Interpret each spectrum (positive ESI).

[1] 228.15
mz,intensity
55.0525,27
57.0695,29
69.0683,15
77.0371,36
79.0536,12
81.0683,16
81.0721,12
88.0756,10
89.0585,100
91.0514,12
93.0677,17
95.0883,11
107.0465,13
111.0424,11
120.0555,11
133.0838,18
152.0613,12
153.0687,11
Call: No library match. Formula: undetermined. Low-mass fragments fit 120.0555 C6H6N3+, 57.0695 C4H9+. RT = 21.8 min

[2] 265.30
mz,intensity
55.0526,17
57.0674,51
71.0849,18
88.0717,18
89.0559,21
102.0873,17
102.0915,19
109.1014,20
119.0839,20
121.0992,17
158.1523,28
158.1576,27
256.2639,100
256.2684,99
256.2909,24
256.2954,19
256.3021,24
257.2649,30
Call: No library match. Formula: undetermined. RT = 21.8 min

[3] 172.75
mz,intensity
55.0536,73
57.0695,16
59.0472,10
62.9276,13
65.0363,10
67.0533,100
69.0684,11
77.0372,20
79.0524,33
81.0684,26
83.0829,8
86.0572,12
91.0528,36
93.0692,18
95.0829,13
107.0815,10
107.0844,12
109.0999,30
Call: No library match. Formula: undetermined. RT = 21.8 min

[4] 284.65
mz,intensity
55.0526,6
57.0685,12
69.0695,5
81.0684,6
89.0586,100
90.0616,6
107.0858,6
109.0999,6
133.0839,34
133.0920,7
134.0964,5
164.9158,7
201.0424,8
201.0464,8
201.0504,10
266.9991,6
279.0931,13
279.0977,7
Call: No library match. Formula: undetermined. Low-mass fragments fit 69.0695 C5H9+. RT = 21.8 min

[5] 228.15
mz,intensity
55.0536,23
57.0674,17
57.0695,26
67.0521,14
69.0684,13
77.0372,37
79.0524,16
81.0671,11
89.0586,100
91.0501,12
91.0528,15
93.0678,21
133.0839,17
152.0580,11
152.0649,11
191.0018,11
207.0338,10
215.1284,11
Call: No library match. Formula: undetermined. Low-mass fragments fit 57.0695 C4H9+. RT = 21.8 min

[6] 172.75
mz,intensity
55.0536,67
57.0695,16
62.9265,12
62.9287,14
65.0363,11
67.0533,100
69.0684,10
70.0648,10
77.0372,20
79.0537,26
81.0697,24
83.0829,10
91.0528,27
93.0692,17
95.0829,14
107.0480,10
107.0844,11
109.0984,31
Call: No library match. Formula: undetermined. RT = 21.8 min

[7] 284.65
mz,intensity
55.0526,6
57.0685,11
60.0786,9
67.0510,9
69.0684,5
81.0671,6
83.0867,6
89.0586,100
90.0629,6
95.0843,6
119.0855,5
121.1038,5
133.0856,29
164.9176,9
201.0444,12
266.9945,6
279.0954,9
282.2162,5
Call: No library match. Formula: undetermined. RT = 21.8 min

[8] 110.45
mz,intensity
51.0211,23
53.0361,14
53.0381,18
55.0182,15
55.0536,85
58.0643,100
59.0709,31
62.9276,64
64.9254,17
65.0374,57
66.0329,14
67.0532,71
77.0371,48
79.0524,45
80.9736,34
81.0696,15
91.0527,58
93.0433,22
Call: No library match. Formula: undetermined. RT = 21.8 min

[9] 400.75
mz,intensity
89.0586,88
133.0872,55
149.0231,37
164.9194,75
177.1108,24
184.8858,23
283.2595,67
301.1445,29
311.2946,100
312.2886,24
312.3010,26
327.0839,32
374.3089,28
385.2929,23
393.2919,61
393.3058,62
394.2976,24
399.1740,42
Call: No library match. Formula: undetermined. Low-mass fragments fit 149.0231 C8H5O3+. RT = 21.8 min

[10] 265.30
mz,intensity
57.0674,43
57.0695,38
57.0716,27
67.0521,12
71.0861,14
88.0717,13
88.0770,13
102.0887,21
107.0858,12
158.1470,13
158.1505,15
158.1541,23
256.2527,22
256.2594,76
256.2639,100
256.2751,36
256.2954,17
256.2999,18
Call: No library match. Formula: undetermined. Low-mass fragments fit 57.0695 C4H9+. RT = 21.8 min

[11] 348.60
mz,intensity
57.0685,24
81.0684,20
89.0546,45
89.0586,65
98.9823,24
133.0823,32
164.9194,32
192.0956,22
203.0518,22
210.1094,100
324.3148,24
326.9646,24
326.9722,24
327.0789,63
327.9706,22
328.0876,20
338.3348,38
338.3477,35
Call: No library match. Formula: undetermined. RT = 21.8 min

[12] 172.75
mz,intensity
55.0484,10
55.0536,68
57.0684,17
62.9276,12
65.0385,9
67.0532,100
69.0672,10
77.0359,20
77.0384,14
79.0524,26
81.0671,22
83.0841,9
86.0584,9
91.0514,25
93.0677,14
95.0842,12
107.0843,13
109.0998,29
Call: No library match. Formula: undetermined. RT = 21.8 min

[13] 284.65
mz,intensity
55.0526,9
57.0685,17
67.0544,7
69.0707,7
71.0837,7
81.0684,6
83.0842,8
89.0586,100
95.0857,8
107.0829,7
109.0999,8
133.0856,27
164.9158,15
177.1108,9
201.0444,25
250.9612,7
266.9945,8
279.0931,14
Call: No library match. Formula: undetermined. Low-mass fragments fit 67.0544 C5H7+. RT = 21.8 min

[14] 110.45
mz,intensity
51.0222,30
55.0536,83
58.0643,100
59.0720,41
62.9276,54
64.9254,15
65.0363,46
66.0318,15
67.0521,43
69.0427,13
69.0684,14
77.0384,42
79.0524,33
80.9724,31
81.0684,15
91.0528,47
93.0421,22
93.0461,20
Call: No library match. Formula: undetermined. RT = 21.8 min

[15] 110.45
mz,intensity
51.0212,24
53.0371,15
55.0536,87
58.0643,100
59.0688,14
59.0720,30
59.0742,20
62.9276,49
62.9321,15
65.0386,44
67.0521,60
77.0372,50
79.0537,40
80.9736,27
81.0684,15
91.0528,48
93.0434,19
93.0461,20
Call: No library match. Formula: undetermined. RT = 21.8 min

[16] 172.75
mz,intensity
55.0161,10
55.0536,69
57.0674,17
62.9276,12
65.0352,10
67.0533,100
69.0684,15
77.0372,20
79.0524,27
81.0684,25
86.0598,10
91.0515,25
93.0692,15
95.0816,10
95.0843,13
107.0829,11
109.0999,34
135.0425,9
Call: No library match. Formula: undetermined. RT = 21.8 min

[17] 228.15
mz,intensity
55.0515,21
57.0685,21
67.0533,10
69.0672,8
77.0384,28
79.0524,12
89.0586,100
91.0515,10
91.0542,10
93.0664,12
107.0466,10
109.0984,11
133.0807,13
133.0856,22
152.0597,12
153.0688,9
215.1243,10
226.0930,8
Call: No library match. Formula: undetermined. Low-mass fragments fit 91.0542 C7H7+, 77.0384 C6H5+. RT = 21.8 min

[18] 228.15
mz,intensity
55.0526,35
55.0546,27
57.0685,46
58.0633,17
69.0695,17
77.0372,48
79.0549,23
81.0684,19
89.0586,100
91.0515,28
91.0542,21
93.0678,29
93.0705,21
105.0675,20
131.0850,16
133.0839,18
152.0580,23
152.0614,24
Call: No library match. Formula: undetermined. Low-mass fragments fit 91.0542 C7H7+, 69.0695 C5H9+, 55.0546 C4H7+. RT = 21.8 min

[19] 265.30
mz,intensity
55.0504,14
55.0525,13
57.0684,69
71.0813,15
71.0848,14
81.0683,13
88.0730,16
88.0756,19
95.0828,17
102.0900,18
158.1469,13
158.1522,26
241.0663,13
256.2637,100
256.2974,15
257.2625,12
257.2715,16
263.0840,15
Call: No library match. Formula: undetermined. RT = 21.8 min

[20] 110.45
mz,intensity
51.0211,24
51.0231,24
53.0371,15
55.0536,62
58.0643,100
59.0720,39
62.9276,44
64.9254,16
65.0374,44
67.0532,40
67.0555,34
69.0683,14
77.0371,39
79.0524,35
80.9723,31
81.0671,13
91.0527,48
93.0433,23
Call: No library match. Formula: undetermined. RT = 21.8 min

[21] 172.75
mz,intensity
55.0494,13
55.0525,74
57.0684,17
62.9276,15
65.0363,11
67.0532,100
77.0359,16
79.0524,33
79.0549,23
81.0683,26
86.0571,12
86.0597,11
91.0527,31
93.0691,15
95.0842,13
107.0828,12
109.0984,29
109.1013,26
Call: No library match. Formula: undetermined. RT = 21.8 min

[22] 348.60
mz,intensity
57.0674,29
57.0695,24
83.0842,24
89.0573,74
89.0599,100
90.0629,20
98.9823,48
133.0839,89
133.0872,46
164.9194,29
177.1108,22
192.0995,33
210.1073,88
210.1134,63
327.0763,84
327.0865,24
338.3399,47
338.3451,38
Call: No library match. Formula: undetermined. Low-mass fragments fit 89.0599 C4H9O2+, 57.0695 C4H9+. RT = 21.8 min

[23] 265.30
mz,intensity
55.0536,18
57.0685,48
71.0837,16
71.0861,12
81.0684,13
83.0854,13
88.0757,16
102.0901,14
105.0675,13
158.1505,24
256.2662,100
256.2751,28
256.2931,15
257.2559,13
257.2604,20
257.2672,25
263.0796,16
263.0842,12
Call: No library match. Formula: undetermined. RT = 21.8 min

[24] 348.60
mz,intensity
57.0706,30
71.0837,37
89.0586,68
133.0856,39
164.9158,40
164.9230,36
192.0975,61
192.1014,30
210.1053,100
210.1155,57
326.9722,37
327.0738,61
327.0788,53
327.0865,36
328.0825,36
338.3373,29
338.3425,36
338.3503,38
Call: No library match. Formula: undetermined. Low-mass fragments fit 133.0856 C6H13O3+. RT = 21.8 min

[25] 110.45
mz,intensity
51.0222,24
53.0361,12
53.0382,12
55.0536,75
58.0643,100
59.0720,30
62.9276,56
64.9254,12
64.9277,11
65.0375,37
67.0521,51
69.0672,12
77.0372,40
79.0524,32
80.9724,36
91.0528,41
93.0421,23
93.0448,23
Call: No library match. Formula: undetermined. RT = 21.8 min

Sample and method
Study organism: Water
Material: drinking water passive sampler extract
Method: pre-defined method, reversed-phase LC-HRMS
